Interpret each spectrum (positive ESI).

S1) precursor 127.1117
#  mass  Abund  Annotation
1  57.0336  17  C3H5O+ loss of C5H10
2  57.0701  37  C4H9+ loss of C4H6O
3  57.9784  5
4  57.9805  6
5  67.0543  12  C5H7+ loss of C3H8O
6  69.0699  6  C5H9+ loss of C3H6O
7  71.0493  28  C4H7O+ loss of C4H8
8  79.0543  9  C6H7+ loss of C2H8O
9  81.0335  7
10  81.0699  100  C6H9+ loss of C2H6O
11  83.0491  10  C5H7O+ loss of C3H8
12  85.0285  19
13  85.0650  31  C5H9O+ loss of C3H6
14  85.0763  9
15  92.8835  6
16  99.0806  21  C6H11O+ loss of C2H4
17  109.0285  18
18  109.0649  43
19  109.1013  25  C8H13+ loss of H2O
20  113.0191  16
21  127.1118  56  C8H15O+ precursor
Ion C8H15O+, likely [M+H]+ of C8H14O; structure open. (p = 0.89). tR 446 s.
Possible structures for C8H14O [M+H]+ (probability): Oct-1-en-3-one, C=CC(=O)CCCCC: 27%; 3-ethenylhex-1-en-3-ol, C=CC(O)(C=C)CCC: 5%; octa-1,5-dien-4-ol, C=CCC(O)C=CCC: 4%; 4-methylhepta-1,6-dien-4-ol, C=CCC(C)(O)CC=C: 4%; none of these: 60%

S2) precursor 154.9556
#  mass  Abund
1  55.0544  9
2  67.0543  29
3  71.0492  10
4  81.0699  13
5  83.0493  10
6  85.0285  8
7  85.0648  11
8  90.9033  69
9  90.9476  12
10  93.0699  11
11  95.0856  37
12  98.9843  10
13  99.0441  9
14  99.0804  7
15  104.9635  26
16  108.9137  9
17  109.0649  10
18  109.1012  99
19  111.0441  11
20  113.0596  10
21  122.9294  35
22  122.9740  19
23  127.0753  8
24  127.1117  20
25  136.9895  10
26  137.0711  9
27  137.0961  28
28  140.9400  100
Mass differences fit CH4O to 122.9294. tR 122 s.

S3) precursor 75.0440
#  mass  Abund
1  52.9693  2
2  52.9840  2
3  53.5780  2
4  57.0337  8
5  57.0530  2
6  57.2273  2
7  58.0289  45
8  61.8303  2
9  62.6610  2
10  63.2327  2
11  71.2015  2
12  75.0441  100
Ion C3H7O2+, likely [M+H]+ of C3H6O2; structure open. tR 28 s.

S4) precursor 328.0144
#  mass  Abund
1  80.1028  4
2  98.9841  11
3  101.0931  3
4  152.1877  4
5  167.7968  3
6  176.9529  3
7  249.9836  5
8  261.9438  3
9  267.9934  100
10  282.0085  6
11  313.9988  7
Mass differences fit C2H4O2 to 267.9934. Candidate ion formulas, none certain: C12H11ClN3O4S+ (score 0.20, explains 71%). tR 144 s.

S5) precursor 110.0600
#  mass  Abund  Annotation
1  59.9304  3
2  65.0387  2  C5H5+ loss of CH3NO
3  65.0963  1
4  65.9923  1
5  67.0543  5  C5H7+ loss of HNCO
6  68.0495  1  C4H6N+ loss of C2H2O
7  68.0577  6
8  82.0652  17  C5H8N+ loss of CO
9  82.0732  4
10  92.0495  2  C6H6N+ loss of H2O
11  93.0699  1
12  110.0601  100  C6H8NO+ precursor
Ion C6H8NO+, likely [M+H]+ of C6H7NO; structure open. (p = 0.84). tR 238 s.

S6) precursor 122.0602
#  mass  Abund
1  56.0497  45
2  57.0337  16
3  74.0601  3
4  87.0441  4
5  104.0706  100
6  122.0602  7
Ion C7H8NO+, likely [M+H]+ of C7H7NO; structure open. tR 136 s.

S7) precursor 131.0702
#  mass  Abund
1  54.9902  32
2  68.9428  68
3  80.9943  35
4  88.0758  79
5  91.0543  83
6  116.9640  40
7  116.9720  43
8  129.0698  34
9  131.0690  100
Ion formula probably C6H11O3+. tR 545 s.

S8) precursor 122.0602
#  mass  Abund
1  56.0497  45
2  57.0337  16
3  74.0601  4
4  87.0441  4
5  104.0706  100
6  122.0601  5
Ion C7H8NO+, likely [M+H]+ of C7H7NO; structure open. tR 488 s.

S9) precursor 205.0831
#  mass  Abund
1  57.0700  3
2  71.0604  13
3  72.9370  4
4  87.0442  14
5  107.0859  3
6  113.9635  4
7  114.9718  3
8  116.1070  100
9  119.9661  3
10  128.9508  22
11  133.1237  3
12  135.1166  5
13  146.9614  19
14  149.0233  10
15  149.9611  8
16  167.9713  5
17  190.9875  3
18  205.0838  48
Ion formula C10H14NaO3+; adduct and structure open. This ion alone may not settle the call. Some main peaks are unassigned, so the spectrum may be mixed. tR 169 s.

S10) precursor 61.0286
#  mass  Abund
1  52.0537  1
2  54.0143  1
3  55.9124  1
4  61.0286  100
Ion C2H5O2+, likely [M+H]+ of C2H4O2; structure open. tR 454 s.

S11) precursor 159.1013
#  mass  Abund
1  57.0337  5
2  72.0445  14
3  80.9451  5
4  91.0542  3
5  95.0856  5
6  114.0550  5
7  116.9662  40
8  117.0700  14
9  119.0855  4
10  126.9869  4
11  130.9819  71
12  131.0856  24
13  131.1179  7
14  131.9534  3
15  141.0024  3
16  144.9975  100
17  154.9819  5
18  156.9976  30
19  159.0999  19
Ion formula probably C8H15O3+. This ion alone may not settle the call. tR 49 s.

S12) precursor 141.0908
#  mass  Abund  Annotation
1  55.0544  7  C4H7+ loss of C4H6O2
2  57.0700  15  C4H9+ loss of C4H4O2
3  67.0543  11  C5H7+ loss of C3H6O2
4  71.0125  6  C3H3O2+ loss of C5H10
5  71.0493  10  C4H7O+ loss of C4H6O
6  71.0855  7  C5H11+ loss of C3H2O2
7  81.0699  22  C6H9+ loss of C2H4O2
8  82.0353  6
9  85.0287  9  C4H5O2+ loss of C4H8
10  85.0649  10  C5H9O+ loss of C3H4O
11  90.9033  17
12  95.0492  10  C6H7O+ loss of C2H6O
13  95.0856  100  C7H11+ loss of CH2O2
14  97.0647  5  C6H9O+ loss of C2H4O
15  99.0441  8  C5H7O2+ loss of C3H6
16  100.0757  50
17  122.9295  7
18  123.0554  13
19  123.0804  29  C8H11O+ loss of H2O
20  123.1170  7
21  127.0154  9
22  141.0909  51  C8H13O2+ precursor
Ion C8H13O2+, likely [M+H]+ of C8H12O2; structure open. (p = 0.84). tR 120 s.

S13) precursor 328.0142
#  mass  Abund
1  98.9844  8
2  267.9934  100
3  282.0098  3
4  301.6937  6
Mass differences fit C2H4O2 to 267.9934. Candidate ion formulas, none certain: C12H11ClN3O4S+ (score 0.11, explains 71%). tR 318 s.

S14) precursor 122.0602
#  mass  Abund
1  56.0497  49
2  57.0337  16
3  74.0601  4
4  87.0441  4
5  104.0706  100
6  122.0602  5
Ion C7H8NO+, likely [M+H]+ of C7H7NO; structure open. tR 408 s.

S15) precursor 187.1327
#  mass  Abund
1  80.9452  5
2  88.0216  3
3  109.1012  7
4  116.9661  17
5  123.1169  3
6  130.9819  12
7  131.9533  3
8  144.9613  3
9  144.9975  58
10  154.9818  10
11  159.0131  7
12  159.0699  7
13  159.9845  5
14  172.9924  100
Ion formula probably C10H19O3+. This ion alone may not settle the call. Some main peaks are unassigned, so the spectrum may be mixed. tR 198 s.

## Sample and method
MS platform: Q Exactive HF
Study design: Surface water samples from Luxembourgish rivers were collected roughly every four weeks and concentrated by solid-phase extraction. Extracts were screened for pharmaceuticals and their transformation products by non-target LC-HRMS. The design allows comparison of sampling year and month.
Setting: river, Luxembourg monitoring
Extract: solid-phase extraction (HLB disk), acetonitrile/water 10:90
Material: river surface water
Method: LC-HRMS Q Exactive HF, positive mode
Title: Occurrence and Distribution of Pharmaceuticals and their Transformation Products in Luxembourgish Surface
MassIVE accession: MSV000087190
